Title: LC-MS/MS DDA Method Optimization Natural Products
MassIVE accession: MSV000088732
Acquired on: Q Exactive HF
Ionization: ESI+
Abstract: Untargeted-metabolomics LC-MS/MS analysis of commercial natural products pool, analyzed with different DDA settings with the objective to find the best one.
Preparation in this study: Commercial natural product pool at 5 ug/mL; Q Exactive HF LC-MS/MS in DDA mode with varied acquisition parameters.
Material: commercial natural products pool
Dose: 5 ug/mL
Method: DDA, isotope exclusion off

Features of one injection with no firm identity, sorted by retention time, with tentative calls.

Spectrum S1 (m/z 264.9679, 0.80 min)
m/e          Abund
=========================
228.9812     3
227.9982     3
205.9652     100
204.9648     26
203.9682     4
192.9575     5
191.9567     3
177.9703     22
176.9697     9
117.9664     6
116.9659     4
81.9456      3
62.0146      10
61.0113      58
Reads as inorganic or metal-containing ion. Confidence 0.80.

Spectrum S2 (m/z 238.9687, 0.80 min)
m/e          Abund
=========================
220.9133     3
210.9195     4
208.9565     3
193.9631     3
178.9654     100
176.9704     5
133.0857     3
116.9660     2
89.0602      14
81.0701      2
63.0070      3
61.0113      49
Reads as inorganic or metal-containing ion. Confidence 0.80.

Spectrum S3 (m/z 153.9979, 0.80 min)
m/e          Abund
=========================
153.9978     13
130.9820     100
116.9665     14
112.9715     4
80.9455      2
Reads as inorganic or metal-containing ion. Confidence 0.80.

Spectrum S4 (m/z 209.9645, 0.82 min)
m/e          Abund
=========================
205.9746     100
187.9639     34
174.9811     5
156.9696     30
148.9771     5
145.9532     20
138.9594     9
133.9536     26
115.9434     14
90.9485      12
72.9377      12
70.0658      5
Reads as inorganic or metal-containing ion. Confidence 0.80.

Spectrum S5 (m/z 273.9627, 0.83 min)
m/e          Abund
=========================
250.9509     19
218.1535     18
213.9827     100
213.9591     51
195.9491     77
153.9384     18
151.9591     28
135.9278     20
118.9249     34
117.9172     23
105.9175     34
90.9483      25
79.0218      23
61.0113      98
Reads as inorganic or metal-containing ion. Confidence 0.80.

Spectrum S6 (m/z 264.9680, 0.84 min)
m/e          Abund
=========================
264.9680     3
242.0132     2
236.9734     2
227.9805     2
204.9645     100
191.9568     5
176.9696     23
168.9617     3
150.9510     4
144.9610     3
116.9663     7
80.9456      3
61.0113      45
Reads as inorganic or metal-containing ion. Confidence 0.80.

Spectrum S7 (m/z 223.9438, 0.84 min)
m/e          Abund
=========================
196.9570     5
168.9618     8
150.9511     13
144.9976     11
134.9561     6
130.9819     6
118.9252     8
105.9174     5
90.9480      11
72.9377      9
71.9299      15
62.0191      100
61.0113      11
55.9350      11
Reads as inorganic or metal-containing ion. Confidence 0.80.

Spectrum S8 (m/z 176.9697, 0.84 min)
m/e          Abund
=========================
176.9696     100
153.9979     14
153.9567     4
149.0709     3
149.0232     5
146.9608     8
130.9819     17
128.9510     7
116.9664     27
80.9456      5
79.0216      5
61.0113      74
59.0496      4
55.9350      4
Reads as inorganic or metal-containing ion. Confidence 0.80.

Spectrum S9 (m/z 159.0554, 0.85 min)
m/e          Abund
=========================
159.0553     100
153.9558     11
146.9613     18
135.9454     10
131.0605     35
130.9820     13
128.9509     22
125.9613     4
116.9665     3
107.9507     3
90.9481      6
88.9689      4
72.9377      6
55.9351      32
Mass differences fit CO to 131.0605. Fragments with one fitting formula: 131.0605 C8H7N2+.

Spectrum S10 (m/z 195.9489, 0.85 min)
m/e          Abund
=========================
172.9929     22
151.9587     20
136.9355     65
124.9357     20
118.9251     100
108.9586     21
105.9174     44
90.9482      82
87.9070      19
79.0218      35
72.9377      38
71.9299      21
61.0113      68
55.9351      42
Reads as inorganic or metal-containing ion. Confidence 0.80.

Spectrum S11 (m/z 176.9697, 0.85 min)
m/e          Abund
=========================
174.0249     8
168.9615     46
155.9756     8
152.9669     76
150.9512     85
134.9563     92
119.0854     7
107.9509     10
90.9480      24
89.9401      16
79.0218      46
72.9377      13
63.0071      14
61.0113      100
Reads as inorganic or metal-containing ion. Confidence 0.80.

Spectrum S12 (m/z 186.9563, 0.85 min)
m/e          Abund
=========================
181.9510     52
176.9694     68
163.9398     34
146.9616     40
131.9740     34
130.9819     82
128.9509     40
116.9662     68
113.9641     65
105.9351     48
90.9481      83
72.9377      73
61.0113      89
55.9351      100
Reads as inorganic or metal-containing ion. Confidence 0.80.

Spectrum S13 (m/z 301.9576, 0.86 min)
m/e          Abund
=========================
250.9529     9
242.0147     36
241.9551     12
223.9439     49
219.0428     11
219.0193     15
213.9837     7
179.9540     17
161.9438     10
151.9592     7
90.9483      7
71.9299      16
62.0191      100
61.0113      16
Reads as inorganic or metal-containing ion. Confidence 0.80.

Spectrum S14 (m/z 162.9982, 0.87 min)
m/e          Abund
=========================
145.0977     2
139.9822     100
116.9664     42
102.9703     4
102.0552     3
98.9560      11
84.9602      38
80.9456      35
Reads as inorganic or metal-containing ion. Confidence 0.80.

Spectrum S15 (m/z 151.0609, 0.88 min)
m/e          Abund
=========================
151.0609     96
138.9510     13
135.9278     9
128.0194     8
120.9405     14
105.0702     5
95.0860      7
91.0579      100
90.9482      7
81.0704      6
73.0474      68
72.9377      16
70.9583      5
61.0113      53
Tentative composition C6H15S2+. Confidence 0.59.
Possible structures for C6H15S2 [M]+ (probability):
  CCC[S+](C)CCS (in silico): 0.17
  other: 0.83
Annotated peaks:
  61.0113 C2H5S+ (loss of C4H10S)
  81.0704 C6H9+ (loss of H6S2)
  91.0579 C4H11S+ (loss of C2H4S)
  151.0609 C6H15S2+ (precursor)

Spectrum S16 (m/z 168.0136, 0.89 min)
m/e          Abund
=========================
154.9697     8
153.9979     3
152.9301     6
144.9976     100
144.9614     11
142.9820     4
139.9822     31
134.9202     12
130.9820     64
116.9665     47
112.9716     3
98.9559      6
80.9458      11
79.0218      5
Reads as inorganic or metal-containing ion. Confidence 0.80.

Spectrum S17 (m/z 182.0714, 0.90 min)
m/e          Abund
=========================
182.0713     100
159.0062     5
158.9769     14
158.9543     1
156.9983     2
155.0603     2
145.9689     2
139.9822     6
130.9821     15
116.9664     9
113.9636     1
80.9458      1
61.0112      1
Reads as inorganic or metal-containing ion. Confidence 0.80.

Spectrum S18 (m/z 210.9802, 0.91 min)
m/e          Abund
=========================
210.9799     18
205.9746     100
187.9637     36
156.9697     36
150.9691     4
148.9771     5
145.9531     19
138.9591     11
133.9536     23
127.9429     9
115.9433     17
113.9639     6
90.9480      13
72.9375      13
Reads as inorganic or metal-containing ion. Confidence 0.80.

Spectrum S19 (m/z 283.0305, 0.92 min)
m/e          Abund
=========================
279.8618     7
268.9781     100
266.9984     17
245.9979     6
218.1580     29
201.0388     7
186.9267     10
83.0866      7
Reads as inorganic or metal-containing ion. A better scan would help confirm this. Confidence 0.78.

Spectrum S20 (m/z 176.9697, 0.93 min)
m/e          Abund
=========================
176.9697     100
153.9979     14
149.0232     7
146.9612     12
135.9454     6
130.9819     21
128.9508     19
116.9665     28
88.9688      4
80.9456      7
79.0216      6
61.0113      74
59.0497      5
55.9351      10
Reads as inorganic or metal-containing ion. Confidence 0.80.

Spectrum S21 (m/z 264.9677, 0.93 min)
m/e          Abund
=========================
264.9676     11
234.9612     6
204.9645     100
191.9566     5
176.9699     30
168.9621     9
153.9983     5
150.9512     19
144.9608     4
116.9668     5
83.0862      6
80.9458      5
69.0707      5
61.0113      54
Reads as inorganic or metal-containing ion. Confidence 0.80.

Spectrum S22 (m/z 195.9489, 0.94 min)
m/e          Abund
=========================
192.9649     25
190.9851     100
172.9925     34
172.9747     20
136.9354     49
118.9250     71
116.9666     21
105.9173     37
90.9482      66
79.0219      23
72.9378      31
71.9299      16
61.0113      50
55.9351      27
Reads as inorganic or metal-containing ion. Confidence 0.80.

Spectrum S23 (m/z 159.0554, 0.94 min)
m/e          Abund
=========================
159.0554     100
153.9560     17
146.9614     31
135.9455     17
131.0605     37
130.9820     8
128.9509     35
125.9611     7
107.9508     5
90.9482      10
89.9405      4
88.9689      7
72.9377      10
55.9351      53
Mass differences fit CO to 131.0605. Fragments with one fitting formula: 131.0605 C8H7N2+.

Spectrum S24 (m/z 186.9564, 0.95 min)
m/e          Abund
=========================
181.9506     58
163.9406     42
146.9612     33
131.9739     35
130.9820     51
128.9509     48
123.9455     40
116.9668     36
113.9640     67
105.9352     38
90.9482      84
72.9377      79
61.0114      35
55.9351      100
Reads as inorganic or metal-containing ion. Confidence 0.80.

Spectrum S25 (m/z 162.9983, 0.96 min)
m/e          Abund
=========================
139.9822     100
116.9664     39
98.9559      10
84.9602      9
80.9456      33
Reads as inorganic or metal-containing ion. Confidence 0.80.

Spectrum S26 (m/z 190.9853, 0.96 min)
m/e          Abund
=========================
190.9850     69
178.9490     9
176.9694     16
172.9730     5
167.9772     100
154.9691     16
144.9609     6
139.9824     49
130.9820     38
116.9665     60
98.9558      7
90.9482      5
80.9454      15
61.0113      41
Reads as inorganic or metal-containing ion. Confidence 0.80.

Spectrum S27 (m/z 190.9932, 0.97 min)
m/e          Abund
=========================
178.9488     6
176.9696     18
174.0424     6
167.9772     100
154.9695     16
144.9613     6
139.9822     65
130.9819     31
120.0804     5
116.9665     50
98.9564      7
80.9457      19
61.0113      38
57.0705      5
Reads as inorganic or metal-containing ion. Confidence 0.80.

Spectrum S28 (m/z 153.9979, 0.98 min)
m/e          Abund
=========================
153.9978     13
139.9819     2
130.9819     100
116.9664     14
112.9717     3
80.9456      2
Reads as inorganic or metal-containing ion. Confidence 0.80.

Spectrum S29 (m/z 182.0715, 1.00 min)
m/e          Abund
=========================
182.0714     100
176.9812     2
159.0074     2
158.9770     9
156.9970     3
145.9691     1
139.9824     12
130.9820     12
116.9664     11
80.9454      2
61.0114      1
Reads as inorganic or metal-containing ion. Confidence 0.80.
